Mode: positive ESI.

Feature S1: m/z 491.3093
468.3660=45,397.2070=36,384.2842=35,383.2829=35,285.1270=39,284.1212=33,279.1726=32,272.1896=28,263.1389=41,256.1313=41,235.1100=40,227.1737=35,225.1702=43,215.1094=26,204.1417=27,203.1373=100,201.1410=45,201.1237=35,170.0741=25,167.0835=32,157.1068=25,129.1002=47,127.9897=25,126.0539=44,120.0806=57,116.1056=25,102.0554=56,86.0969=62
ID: By mass alone: 120.0806 C8H10N+, 102.0554 C4H8NO2+, 86.0969 C5H12N+. RT 3.8 min.

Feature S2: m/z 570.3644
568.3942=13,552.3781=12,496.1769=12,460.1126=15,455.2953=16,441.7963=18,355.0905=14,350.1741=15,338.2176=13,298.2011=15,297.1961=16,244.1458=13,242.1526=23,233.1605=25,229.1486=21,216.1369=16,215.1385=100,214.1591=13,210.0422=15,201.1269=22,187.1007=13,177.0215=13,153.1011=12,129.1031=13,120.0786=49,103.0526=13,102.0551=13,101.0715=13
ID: By mass alone: 129.1031 C6H13N2O+, 102.0551 C4H8NO2+, 101.0715 C4H9N2O+. RT 4.5 min.

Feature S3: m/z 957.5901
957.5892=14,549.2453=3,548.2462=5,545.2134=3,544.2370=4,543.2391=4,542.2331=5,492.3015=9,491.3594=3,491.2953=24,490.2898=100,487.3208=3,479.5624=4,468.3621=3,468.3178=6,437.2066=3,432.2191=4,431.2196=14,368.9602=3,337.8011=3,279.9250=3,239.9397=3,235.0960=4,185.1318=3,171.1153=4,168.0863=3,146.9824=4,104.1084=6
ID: Tentatively the lipid LPC 14:0 (C22H46NO7P, [2M+Na]+). This ion alone may not settle the call. RT 5.9 min.

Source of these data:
Organism or sample type: Homo sapiens
Acquired on: maXis
Material: sputum
Method: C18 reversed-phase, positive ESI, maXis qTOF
Study: Cross Sectional CF Sputum Samples
